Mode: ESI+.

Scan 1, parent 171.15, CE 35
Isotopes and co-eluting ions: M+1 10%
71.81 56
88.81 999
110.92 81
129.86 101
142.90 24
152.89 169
Ion formula probably C9H19N2O+. The call may need more than this one scan. Eluted at 58.6 min.

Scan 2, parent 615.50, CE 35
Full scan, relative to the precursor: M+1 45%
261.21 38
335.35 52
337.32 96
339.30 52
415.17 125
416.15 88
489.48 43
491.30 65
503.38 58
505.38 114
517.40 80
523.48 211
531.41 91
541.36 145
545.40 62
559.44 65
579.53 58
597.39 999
Ion formula probably C39H67O5+. The call may need more than this one scan. Eluted at 79.4 min.

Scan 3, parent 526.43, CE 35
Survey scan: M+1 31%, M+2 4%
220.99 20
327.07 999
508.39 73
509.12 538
Ion formula probably C27H60NO8+. The call may need more than this one scan. Eluted at 80.2 min.

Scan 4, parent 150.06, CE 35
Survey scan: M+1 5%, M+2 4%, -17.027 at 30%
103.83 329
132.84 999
Ion formula probably C5H12NO2S+. The call may need more than this one scan. Eluted at 1.3 min.

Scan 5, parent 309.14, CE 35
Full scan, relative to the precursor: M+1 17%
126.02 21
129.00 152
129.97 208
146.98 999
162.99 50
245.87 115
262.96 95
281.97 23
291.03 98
Ion formula probably C15H21N2O5+. The call may need more than this one scan. Eluted at 7.3 min.

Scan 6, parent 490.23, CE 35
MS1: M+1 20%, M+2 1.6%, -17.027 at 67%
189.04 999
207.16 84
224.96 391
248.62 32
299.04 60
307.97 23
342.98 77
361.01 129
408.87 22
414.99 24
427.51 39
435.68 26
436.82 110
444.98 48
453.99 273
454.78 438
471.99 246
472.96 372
Ion formula probably C22H36NO11+. The call may need more than this one scan. Eluted at 15.0 min.

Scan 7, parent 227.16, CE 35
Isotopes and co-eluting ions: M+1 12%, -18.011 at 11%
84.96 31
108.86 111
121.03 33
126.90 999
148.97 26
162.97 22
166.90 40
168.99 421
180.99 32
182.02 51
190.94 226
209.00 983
Ion formula probably C13H23O3+. The call may need more than this one scan. Eluted at 15.9 min.

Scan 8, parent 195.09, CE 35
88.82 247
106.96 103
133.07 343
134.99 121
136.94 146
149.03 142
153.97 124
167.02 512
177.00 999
Ion formula probably C8H11N4O2+. The call may need more than this one scan. Eluted at 14.1 min.

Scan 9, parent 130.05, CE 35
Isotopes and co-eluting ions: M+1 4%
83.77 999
Ion formula probably C5H8NO3+. The call may need more than this one scan. Eluted at 22.2 min.

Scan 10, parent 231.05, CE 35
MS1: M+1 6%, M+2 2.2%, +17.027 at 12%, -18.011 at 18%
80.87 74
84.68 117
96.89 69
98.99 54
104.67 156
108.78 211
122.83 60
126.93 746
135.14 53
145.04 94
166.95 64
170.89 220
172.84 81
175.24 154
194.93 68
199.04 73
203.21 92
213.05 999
Ion formula probably C9H11O7+. The call may need more than this one scan. Eluted at 13.7 min.

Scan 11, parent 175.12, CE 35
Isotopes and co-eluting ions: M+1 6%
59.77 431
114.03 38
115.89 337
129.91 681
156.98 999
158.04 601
Ion formula probably C6H15N4O2+. The call may need more than this one scan. Eluted at 0.9 min.

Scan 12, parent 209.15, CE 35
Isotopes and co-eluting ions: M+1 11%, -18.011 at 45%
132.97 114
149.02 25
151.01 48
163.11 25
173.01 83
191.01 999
Ion formula probably C13H21O2+. The call may need more than this one scan. Eluted at 13.0 min.

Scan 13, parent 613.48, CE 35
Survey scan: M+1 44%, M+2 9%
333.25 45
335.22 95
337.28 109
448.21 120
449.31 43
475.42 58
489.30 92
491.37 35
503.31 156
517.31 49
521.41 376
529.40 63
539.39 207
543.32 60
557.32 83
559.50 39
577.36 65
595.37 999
Ion formula probably C39H65O5+. The call may need more than this one scan. Eluted at 76.6 min.

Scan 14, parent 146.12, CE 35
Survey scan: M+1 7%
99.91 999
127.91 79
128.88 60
Ion formula probably C7H16NO2+. The call may need more than this one scan. Eluted at 3.2 min.

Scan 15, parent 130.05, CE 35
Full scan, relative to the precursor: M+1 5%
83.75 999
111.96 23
Ion formula probably C5H8NO3+. The call may need more than this one scan. Eluted at 23.3 min.

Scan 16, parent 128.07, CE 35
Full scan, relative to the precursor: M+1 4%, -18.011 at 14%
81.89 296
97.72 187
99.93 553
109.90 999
Ion formula probably C6H10NO2+. The call may need more than this one scan. Eluted at 6.5 min.

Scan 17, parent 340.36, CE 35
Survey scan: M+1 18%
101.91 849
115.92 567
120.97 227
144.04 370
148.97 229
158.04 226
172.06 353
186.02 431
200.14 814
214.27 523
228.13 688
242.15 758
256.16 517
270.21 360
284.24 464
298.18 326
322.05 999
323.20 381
Ion formula probably C22H46NO+. The call may need more than this one scan. Eluted at 79.7 min.

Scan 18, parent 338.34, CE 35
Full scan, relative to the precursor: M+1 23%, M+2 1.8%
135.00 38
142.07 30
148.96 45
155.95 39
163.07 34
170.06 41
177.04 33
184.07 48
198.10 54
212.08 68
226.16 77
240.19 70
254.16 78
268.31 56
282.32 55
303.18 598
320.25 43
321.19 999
Ion formula probably C22H44NO+. The call may need more than this one scan. Eluted at 75.1 min.

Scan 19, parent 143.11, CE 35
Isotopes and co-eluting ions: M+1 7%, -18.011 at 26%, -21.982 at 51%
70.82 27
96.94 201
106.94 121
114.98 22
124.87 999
Ion formula probably C8H15O2+. The call may need more than this one scan. Eluted at 5.4 min.

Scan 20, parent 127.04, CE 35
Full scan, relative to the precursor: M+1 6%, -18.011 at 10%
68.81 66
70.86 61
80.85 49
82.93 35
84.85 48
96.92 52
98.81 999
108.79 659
Ion formula probably C6H7O3+. The call may need more than this one scan. Eluted at 13.7 min.

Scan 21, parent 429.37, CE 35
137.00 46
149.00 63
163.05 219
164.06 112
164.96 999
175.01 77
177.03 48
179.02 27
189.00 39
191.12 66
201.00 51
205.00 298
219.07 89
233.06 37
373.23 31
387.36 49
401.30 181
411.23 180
Ion formula probably C29H49O2+. The call may need more than this one scan. Eluted at 85.7 min.

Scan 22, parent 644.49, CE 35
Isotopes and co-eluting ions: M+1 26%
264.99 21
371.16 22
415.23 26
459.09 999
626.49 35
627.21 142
Ion formula probably C32H70NO11+. The call may need more than this one scan. Eluted at 52.8 min.

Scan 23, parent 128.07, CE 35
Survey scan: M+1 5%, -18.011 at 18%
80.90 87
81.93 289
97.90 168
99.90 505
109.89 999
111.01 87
Ion formula probably C6H10NO2+. The call may need more than this one scan. Eluted at 7.2 min.

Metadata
Organism listed for the study: Solanum lycopersicum
Mass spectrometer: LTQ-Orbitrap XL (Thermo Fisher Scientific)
This injection: isolate: KTP001; dev stage: stage 4 fruit; tissue: fruit
Title: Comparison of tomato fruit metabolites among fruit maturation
